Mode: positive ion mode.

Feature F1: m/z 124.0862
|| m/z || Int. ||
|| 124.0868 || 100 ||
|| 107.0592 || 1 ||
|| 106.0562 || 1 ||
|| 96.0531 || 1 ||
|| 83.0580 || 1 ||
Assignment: Tentative composition C6H10N3+. RT = 7.0 min

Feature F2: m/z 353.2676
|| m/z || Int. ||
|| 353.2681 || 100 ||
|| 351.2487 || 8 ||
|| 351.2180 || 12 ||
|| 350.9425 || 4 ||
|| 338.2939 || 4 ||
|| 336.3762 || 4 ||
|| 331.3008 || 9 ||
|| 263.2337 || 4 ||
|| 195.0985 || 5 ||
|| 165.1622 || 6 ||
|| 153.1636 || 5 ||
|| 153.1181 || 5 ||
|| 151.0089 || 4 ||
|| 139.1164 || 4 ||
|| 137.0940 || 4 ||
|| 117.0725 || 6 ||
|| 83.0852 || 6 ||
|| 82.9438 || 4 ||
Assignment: Tentative composition C21H37O4+. This scan alone may not settle the call. RT = 7.0 min

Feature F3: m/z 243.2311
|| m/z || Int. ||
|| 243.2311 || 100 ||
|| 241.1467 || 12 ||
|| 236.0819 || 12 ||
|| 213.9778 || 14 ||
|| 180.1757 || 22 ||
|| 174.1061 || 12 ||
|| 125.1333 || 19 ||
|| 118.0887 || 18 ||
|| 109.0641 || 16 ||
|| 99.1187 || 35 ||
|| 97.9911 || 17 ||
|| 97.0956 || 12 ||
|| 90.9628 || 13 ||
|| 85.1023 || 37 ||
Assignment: Ion formula C15H31O2+; adduct and structure open. This scan alone may not settle the call. RT = 7.1 min

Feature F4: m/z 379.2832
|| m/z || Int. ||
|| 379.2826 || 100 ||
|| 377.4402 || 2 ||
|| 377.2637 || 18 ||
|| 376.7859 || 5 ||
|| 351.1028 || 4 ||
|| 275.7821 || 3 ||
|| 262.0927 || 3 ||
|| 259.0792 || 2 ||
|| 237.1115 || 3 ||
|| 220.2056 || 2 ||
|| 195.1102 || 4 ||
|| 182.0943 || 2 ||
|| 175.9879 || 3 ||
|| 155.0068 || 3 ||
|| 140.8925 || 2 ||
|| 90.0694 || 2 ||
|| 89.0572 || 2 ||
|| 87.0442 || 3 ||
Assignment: Tentative composition C23H39O4+. This scan alone may not settle the call. RT = 7.1 min

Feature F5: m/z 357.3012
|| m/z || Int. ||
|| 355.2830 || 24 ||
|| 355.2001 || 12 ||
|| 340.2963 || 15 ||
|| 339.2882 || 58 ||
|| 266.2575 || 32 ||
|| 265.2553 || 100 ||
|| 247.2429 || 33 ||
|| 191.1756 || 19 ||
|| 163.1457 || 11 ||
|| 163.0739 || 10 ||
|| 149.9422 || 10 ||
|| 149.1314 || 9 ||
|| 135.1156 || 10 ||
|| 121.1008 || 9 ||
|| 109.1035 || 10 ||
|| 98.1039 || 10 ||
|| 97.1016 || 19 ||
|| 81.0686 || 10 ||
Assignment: Ion formula C21H41O4+; adduct and structure open. This scan alone may not settle the call. RT = 7.1 min

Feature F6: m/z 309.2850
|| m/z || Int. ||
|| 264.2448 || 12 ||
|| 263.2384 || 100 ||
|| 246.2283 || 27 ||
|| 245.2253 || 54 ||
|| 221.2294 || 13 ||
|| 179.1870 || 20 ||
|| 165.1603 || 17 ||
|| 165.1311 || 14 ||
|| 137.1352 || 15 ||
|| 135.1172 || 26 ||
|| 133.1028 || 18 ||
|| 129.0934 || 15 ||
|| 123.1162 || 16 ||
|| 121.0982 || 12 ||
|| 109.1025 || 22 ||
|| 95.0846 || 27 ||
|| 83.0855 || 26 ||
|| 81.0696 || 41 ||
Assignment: Low-mass fragments fit 109.1025 C8H13+, 83.0855 C6H11+, 81.0696 C6H9+. RT = 7.1 min

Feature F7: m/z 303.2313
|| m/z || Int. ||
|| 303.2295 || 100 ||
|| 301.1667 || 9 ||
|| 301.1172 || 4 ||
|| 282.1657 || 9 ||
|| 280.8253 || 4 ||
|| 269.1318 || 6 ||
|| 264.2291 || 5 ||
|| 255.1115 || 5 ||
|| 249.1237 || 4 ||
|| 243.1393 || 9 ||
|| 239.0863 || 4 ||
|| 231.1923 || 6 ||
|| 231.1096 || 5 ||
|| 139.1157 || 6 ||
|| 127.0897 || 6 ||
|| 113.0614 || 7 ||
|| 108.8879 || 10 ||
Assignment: Tentative composition C20H31O2+. This scan alone may not settle the call. RT = 7.2 min

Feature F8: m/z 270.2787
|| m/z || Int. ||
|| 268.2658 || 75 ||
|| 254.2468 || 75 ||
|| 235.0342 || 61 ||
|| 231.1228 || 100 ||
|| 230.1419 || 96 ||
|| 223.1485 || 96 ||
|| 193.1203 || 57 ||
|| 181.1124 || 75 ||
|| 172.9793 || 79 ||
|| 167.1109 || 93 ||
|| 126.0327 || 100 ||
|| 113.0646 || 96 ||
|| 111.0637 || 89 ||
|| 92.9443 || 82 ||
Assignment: Tentative composition C17H36NO+. This scan alone may not settle the call. RT = 7.2 min

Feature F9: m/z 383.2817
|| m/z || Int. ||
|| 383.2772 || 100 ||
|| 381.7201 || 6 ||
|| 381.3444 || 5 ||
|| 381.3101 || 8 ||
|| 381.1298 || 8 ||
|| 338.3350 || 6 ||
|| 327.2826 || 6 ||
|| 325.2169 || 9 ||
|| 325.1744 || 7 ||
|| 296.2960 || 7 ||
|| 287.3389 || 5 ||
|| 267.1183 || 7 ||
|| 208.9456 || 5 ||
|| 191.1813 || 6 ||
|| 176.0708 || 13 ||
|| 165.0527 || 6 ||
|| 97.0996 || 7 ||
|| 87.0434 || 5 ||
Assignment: Tentative composition C22H39O5+. This scan alone may not settle the call. RT = 7.2 min

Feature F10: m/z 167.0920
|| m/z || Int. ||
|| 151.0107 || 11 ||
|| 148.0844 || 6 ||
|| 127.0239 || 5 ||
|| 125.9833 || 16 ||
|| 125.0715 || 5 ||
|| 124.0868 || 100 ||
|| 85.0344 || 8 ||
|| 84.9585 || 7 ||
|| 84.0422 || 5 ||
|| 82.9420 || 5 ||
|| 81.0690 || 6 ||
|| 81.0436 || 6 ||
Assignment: Tentative composition C7H11N4O+. This scan alone may not settle the call. Confidence 0.64. RT = 7.3 min.
Peaks: m/z 81.0436 C4H5N2+ (C3H6N2O lost) | m/z 124.0868 C6H10N3+ (HNCO lost) | m/z 125.0715 C6H9N2O+ (CH2N2 lost)
Ranked candidates for C7H10N4O [M+H]+: (2,6-dimethylpyrimidin-4-yl)urea, Cc1cc(NC(N)=O)nc(C)n1 14% | not listed 86%

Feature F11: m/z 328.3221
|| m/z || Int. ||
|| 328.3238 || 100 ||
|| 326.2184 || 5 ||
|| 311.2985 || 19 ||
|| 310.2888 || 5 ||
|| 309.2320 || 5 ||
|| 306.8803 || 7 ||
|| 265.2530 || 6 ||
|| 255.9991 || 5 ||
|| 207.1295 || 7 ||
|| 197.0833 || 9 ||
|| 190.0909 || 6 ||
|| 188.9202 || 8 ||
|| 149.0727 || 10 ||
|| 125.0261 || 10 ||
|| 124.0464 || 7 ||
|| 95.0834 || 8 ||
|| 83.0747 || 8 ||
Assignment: Tentative composition C20H42NO2+. RT = 7.3 min

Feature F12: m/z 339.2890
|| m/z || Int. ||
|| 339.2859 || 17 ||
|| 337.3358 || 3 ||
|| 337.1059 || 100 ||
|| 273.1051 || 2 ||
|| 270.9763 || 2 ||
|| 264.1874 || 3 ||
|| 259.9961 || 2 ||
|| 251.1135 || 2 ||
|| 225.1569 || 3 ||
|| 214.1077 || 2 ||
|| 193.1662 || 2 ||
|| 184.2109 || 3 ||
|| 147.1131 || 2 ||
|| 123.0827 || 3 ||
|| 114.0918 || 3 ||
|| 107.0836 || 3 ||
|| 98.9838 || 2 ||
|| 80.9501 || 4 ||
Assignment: Tentative composition C21H39O3+. This scan alone may not settle the call. Some main peaks are unassigned, so the spectrum may be mixed. RT = 7.4 min

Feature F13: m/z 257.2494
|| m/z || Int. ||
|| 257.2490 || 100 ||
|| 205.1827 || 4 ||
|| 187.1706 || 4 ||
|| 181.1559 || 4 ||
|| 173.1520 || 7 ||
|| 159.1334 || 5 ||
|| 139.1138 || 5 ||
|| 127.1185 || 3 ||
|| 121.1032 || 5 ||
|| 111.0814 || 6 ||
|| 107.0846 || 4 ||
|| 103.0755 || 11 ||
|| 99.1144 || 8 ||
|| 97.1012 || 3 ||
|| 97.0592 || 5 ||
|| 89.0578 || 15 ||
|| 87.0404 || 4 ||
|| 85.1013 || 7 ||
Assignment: Tentative composition C16H33O2+. RT = 7.5 min

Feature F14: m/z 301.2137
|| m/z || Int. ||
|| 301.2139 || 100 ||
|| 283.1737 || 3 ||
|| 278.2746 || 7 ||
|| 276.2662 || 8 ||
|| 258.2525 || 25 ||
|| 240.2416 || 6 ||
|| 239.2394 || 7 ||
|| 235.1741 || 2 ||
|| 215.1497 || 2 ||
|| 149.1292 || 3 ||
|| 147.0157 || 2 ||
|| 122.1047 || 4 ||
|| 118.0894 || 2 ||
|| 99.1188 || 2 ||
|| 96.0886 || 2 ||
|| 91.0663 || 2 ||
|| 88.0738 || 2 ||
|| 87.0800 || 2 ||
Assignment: Tentative composition C20H29O2+. This scan alone may not settle the call. RT = 7.5 min

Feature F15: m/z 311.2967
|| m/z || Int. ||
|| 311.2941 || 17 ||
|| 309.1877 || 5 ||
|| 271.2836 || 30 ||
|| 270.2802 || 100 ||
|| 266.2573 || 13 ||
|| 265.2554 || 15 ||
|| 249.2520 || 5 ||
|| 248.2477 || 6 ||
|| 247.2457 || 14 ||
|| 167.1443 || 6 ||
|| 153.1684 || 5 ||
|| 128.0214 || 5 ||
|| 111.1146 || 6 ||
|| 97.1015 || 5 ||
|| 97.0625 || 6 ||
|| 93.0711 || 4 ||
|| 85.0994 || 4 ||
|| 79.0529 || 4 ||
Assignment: Ion formula C20H39O2+; adduct and structure open. This scan alone may not settle the call. Some main peaks are unassigned, so the spectrum may be mixed. RT = 7.5 min

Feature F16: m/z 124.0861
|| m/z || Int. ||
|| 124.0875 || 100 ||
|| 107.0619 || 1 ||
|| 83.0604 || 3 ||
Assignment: Tentative composition C6H10N3+. This scan alone may not settle the call. Confidence 0.85. RT = 7.5 min.
Peaks: m/z 83.0604 C4H7N2+ (C2H3N lost) | m/z 124.0875 C6H10N3+ (precursor)

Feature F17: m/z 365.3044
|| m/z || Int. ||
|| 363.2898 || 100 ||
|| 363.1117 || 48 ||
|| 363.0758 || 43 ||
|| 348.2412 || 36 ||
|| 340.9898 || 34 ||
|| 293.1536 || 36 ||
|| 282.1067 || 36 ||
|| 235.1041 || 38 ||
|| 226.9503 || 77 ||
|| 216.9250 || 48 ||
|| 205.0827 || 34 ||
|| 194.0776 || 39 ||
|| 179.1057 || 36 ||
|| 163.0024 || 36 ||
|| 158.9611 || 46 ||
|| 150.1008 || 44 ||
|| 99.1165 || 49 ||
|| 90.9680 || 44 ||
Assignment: Tentative composition C23H41O3+. This scan alone may not settle the call. RT = 7.6 min

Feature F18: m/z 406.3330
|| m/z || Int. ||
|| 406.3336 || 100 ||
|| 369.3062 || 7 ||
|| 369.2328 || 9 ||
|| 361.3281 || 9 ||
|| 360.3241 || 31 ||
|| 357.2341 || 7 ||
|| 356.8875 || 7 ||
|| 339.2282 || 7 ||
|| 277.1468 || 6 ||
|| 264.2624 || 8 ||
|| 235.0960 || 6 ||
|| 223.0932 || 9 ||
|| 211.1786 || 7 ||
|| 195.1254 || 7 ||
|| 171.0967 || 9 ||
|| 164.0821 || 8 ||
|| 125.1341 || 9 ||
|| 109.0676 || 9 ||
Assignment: Tentative composition C25H44NO3+. RT = 7.6 min

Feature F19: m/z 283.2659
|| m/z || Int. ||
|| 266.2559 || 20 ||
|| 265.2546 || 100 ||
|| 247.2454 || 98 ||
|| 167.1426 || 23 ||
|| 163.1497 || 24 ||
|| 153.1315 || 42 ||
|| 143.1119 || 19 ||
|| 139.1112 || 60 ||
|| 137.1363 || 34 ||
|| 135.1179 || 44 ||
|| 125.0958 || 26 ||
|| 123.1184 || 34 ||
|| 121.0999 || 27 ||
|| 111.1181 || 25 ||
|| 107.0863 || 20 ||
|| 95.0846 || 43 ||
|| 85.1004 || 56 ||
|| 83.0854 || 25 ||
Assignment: Ion formula C18H35O2+; adduct and structure open. This scan alone may not settle the call. Confidence 0.91. RT = 7.6 min.
Peaks: m/z 83.0854 C6H11+ | m/z 85.1004 C6H13+ (C12H22O2 lost) | m/z 95.0846 C7H11+ (C11H24O2 lost) | m/z 107.0863 C8H11+ (C10H24O2 lost) | m/z 111.1181 C8H15+ (C10H20O2 lost) | m/z 125.0958 C8H13O+ (C10H22O lost) | m/z 135.1179 C10H15+ (C8H20O2 lost) | m/z 139.1112 C9H15O+ (C9H20O lost) | m/z 167.1426 C11H19O+ (C7H16O lost) | m/z 265.2546 C18H33O+ (H2O lost)

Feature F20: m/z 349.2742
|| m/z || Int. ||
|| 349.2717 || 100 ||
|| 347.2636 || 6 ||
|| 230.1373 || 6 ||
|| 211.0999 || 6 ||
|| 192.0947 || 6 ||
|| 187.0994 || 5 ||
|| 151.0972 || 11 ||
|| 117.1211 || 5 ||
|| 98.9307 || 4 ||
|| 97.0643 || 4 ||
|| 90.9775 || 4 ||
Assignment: Tentative composition C22H37O3+. RT = 7.6 min

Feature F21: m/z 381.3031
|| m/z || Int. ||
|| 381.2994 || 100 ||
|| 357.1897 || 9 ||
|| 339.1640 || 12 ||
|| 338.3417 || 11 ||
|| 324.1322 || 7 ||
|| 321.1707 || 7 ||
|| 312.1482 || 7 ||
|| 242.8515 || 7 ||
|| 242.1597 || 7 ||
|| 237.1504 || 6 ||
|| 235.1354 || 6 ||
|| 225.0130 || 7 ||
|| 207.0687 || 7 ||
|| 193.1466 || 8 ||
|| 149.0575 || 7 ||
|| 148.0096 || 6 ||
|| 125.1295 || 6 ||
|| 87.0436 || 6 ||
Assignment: Tentative composition C23H41O4+. This scan alone may not settle the call. RT = 7.7 min

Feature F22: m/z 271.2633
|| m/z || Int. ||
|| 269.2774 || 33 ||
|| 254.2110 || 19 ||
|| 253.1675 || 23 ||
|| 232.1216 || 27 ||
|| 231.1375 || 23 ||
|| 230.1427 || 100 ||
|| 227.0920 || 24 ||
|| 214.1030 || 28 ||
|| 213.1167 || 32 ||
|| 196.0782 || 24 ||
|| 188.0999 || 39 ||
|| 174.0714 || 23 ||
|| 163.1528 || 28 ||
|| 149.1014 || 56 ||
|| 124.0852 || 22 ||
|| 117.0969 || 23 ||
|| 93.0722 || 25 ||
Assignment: Tentative composition C17H35O2+. This scan alone may not settle the call. RT = 7.8 min

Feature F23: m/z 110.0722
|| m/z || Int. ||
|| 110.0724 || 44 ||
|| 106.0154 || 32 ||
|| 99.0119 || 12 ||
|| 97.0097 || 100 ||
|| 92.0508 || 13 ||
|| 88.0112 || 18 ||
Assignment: C5H8N3+; most likely C5H7N3 as [M+H]+. No structure assigned. Some main peaks are unassigned, so the spectrum may be mixed. RT = 7.9 min

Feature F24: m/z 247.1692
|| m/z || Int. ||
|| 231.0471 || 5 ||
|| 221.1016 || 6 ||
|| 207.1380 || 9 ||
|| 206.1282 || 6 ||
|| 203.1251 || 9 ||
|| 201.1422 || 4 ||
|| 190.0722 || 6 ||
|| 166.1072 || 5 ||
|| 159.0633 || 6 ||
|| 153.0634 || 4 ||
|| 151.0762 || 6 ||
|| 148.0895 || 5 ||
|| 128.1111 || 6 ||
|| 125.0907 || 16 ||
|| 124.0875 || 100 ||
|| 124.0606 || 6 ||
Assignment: Tentative composition C16H23O2+. Confidence 0.88. RT = 8.0 min.
Peaks: m/z 151.0762 C9H11O2+ (C7H12 lost) | m/z 207.1380 C13H19O2+ (C3H4 lost)

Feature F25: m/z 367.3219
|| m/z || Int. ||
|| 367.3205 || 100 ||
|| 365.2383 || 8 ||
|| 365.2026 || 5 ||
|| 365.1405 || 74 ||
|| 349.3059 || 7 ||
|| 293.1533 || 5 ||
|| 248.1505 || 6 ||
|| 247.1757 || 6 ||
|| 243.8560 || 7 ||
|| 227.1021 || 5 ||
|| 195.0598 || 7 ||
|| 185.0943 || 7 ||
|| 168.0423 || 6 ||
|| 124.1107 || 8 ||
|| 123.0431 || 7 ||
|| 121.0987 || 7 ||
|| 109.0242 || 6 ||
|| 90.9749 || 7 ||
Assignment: Tentative composition C21H44NaO3+. This scan alone may not settle the call. RT = 8.1 min

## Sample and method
Sample origin: Homo sapiens
MS platform: impact
Method: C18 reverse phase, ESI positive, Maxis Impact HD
Material: feces
Extract: ethanol-water (9:1)
Time: day 12
Clinical group: healthy
Dataset: Malawi Legume Study
